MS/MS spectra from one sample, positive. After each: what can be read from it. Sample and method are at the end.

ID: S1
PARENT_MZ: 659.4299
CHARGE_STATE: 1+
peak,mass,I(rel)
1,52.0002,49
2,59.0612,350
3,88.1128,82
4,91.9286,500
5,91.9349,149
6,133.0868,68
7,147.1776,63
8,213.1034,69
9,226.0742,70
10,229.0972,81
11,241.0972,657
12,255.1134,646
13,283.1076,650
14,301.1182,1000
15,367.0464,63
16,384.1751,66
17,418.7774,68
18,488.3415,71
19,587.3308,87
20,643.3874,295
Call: By mass alone: 88.1128 C5H14N+, 59.0612 C2H7N2+. Observed at 6.5 min.

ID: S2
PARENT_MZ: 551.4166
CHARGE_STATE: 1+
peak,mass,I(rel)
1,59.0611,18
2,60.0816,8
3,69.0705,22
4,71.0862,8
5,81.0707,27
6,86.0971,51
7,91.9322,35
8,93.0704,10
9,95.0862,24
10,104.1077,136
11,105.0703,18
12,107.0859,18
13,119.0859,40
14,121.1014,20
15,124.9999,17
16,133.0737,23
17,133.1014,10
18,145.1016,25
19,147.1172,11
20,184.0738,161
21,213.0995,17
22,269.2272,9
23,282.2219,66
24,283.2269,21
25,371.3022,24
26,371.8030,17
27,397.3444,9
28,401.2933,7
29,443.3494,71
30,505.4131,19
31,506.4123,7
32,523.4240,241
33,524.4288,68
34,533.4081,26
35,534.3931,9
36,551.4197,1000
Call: Ion formula probably C28H60N2O6P+. (p = 0.75). Observed at 6.6 min.
Peaks:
- 551.4197 C28H60N2O6P+ precursor
- 533.4081 C28H58N2O5P+ (H2O lost)
- 523.4240 C27H60N2O5P+ (CO lost)
- 505.4131 C27H58N2O4P+ (CH2O2 lost)
- 213.0995 C6H18N2O4P+
- 147.1172 C11H15+
- 145.1016 C11H13+
- 133.1014 C10H13+
- 121.1014 C9H13+
- 119.0859 C9H11+
- 107.0859 C8H11+
- 105.0703 C8H9+
- 104.1077 C5H14NO+
- 95.0862 C7H11+
- 93.0704 C7H9+
- 86.0971 C5H12N+
- 81.0707 C6H9+
- 69.0705 C5H9+
- 59.0611 C2H7N2+
Structure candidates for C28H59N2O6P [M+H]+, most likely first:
- CCCCCCCCCCCCCCCCCC(=O)NCC(COP(=O)([O-])OCC[N+](C)(C)C)OCC: 0.16
- none of these: 0.84

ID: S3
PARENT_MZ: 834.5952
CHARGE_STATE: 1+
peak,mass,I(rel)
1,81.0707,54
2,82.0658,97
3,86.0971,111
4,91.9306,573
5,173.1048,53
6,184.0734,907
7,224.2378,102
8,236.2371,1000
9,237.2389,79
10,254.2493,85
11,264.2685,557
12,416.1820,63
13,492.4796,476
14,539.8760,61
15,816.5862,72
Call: By mass alone: 86.0971 C5H12N+, 82.0658 C5H8N+, 81.0707 C6H9+. Observed at 10.0 min.

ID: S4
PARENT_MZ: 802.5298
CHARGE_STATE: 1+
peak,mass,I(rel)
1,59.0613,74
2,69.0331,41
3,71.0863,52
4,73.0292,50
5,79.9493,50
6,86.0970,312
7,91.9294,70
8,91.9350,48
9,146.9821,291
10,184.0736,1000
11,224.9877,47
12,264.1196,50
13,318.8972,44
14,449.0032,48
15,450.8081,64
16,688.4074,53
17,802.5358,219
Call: Ion formula probably C44H78NNaO8P+. (p = 0.87). Observed at 11.1 min.
Peaks:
- 802.5358 C44H78NNaO8P+ precursor
- 146.9821 C2H5NaO4P+
- 86.0970 C5H12N+
- 73.0292 C3H5O2+
- 71.0863 C5H11+
- 69.0331 C4H5O+

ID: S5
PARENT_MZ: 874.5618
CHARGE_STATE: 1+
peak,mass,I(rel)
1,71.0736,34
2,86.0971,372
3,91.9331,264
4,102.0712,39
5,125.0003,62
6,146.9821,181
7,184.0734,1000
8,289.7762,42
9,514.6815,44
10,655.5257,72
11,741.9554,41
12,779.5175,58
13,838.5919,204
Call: Ion formula probably C47H82NNaO10P+. Another ion of the same compound would help confirm this. (p = 0.77). Observed at 12.0 min.
Peaks:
- 146.9821 C2H5NaO4P+
- 86.0971 C5H12N+

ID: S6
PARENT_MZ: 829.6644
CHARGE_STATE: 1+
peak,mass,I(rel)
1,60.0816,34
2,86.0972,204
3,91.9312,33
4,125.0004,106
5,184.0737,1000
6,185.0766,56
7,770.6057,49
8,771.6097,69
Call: A weak lead: SM 45:6;O2, C50H91N2O6P, [M+H-H2O]+. (p = 0.60). Observed at 12.9 min.
Peaks:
- 771.6097 C48H84O5P+ (C2H6N2 lost)
- 125.0004 C2H6O4P+
- 86.0972 C5H12N+

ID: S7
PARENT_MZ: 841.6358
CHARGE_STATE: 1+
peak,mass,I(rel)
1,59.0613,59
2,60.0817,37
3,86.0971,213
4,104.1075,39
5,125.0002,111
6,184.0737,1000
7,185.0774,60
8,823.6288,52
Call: By mass alone: 86.0971 C5H12N+, 59.0613 C2H7N2+. Observed at 14.6 min.

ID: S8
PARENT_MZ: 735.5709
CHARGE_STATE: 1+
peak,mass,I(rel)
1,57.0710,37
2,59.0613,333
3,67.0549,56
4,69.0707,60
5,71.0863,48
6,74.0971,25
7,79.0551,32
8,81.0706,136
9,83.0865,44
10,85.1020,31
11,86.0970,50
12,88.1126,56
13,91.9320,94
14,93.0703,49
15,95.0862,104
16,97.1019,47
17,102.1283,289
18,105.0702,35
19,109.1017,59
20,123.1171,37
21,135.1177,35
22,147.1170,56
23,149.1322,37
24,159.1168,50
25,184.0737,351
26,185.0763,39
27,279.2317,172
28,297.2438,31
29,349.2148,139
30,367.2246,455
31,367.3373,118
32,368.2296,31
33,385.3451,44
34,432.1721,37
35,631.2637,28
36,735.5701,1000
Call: By mass alone: 135.1177 C10H15+, 109.1017 C8H13+, 105.0702 C8H9+, 102.1283 C6H16N+, 97.1019 C7H13+, 95.0862 C7H11+, 93.0703 C7H9+, 88.1126 C5H14N+, 86.0970 C5H12N+, 85.1020 C6H13+, 83.0865 C6H11+, 81.0706 C6H9+, 79.0551 C6H7+, 74.0971 C4H12N+, 71.0863 C5H11+, 69.0707 C5H9+, 67.0549 C5H7+, 59.0613 C2H7N2+, 57.0710 C4H9+. Observed at 14.9 min.

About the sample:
Organism or sample type: Homo sapiens
Instrument: Q-Exactive
Preparation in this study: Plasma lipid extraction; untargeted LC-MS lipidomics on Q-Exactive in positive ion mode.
Clinical group: normal control
Method: positive mode LC-MS, Q-Exactive
Material: plasma
Project: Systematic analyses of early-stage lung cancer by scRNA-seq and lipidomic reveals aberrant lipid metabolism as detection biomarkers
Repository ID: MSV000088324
